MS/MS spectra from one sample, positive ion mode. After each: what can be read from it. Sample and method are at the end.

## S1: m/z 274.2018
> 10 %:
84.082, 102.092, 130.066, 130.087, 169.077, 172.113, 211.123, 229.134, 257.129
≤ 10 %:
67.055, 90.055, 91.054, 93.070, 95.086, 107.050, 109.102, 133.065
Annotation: The ion is C14H28NO4+. This scan alone may not settle the call. RT = 521 s

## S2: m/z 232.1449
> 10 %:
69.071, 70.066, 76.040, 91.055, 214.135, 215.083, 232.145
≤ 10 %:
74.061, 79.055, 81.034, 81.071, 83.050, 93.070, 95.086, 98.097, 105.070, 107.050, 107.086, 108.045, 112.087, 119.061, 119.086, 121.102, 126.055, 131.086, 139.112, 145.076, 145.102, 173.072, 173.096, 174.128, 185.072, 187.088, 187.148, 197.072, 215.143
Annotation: Losses from the precursor: H2O to 214.135, C2H7N to 187.088, C3H9N to 173.072. Fragments with one fitting formula: 91.055 C7H7+, 81.071 C6H9+, 69.071 C5H9+. RT = 521 s

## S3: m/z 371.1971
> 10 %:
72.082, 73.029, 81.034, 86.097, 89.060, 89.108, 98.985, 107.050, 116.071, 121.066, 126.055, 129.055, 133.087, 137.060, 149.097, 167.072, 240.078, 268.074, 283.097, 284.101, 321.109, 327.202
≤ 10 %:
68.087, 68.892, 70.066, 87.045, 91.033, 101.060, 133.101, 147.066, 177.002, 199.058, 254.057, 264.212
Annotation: Fragments with one fitting formula: 89.108 C4H13N2+, 89.060 C4H9O2+, 72.082 C4H10N+. RT = 522 s

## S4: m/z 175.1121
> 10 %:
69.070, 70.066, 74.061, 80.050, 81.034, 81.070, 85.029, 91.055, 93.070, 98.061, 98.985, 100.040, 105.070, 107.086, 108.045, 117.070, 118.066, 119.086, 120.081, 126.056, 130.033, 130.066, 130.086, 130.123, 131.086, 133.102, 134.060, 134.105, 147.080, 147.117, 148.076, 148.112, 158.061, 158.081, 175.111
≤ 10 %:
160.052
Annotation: Losses from the precursor: CO to 147.117, C2H4 to 147.080, C2H2O to 133.102. Fragments with one fitting formula: 133.102 C10H13+, 130.066 C9H8N+, 119.086 C9H11+. RT = 522 s

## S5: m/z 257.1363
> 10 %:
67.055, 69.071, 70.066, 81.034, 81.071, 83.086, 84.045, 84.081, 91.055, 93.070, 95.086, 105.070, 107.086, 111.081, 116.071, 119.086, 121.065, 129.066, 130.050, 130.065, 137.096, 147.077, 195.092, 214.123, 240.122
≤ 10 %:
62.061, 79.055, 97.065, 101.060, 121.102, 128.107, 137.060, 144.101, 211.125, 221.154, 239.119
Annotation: Fragments with one fitting formula: 95.086 C7H11+, 84.081 C5H10N+, 81.071 C6H9+. RT = 522 s

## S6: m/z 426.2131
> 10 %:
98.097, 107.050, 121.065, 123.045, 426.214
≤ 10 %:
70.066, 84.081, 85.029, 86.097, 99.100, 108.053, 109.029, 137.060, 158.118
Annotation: Fragment formulas: 107.050 C7H7O+, 98.097 C6H12N+. Tentative composition C21H32NO8+. RT = 523 s

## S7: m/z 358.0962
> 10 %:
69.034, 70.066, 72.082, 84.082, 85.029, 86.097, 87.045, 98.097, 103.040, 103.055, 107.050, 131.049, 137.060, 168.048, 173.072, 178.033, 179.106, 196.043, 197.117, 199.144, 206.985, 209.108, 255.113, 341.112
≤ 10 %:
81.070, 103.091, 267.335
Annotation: Losses from the precursor: C6H10O5 to 196.043, C6H12O6 to 178.033. Fragments with one fitting formula: 137.060 C8H9O2+, 98.097 C6H12N+, 87.045 C4H7O2+. RT = 523 s

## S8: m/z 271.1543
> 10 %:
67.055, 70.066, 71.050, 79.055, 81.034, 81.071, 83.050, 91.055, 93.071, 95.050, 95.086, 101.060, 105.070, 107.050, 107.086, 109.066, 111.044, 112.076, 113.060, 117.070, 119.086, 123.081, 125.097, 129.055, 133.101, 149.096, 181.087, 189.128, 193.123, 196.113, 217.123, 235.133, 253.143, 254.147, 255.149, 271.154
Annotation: Losses from the precursor: H2O to 253.143, 2 H2O to 235.133, 3 H2O to 217.123, C6H10O4 to 125.097. Fragments with one fitting formula: 109.066 C7H9O+, 81.071 C6H9+, 71.050 C4H7O+. RT = 523 s

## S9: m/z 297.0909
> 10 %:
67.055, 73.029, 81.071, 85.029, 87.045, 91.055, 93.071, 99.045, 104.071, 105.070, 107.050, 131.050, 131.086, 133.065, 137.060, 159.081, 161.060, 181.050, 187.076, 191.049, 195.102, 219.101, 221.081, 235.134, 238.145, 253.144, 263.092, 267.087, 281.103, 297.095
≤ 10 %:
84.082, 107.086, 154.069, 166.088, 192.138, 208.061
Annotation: Tentative composition C13H17N2O4S+. This spectrum alone may not be enough to confirm it. RT = 524 s.
Structure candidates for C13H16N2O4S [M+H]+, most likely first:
O=C(Cc1ccccc1)NCC(=O)NC(CS)C(=O)O (in silico) (10%)
other (90%)

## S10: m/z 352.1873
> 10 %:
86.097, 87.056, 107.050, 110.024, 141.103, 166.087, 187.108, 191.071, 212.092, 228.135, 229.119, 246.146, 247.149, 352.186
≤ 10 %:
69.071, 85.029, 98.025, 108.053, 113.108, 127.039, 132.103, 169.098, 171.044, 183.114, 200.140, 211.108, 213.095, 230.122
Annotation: Fragment formulas: 246.146 C10H20N3O4+, 229.119 C10H17N2O4+, 212.092 C10H14NO4+, 166.087 C9H12NO2+, 141.103 C7H13N2O+, 107.050 C7H7O+. Likely formula C17H25N3O5 ([M+H]+, ion C17H26N3O5+). Likely class: Carboxylic acids and derivatives. RT = 524 s

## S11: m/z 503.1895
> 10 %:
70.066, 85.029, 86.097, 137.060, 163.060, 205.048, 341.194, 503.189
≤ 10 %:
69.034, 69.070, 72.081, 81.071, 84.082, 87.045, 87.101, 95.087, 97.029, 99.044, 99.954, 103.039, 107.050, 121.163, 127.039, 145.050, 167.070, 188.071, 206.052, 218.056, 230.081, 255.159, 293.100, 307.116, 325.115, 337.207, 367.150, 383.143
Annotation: Fragments with one fitting formula: 137.060 C8H9O2+, 86.097 C5H12N+, 70.066 C4H8N+. RT = 525 s

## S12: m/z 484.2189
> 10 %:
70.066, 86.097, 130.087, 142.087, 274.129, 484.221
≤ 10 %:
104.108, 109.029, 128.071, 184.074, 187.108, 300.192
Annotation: Fragments with one fitting formula: 142.087 C7H12NO2+, 130.087 C6H12NO2+, 86.097 C5H12N+. RT = 525 s

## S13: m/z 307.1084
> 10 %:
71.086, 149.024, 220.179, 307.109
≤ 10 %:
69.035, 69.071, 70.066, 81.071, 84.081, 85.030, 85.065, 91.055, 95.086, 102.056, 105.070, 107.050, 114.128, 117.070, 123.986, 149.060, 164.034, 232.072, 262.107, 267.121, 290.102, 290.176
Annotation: Tentative composition C18H15N2O3+. This scan alone may not settle the call. RT = 525 s

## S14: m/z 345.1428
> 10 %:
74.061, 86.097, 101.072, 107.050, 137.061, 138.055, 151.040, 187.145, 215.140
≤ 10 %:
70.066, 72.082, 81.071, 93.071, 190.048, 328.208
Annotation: Formula candidates: C16H22N2NaO5+ (92% of fragment height). Fragments with one fitting formula: 137.061 C8H9O2+, 107.050 C7H7O+, 86.097 C5H12N+. RT = 525 s

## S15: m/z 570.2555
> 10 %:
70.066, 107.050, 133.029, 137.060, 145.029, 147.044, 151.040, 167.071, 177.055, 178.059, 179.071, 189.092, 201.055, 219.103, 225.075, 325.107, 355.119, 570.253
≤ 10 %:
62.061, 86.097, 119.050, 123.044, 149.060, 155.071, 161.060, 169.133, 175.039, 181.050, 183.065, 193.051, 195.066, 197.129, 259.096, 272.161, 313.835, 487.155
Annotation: Tentative composition C27H40NO12+. RT = 525 s

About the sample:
Sample origin: Cyrtopodium glutiniferum
Mass spectrometer: Q Exactive Plus
Preparation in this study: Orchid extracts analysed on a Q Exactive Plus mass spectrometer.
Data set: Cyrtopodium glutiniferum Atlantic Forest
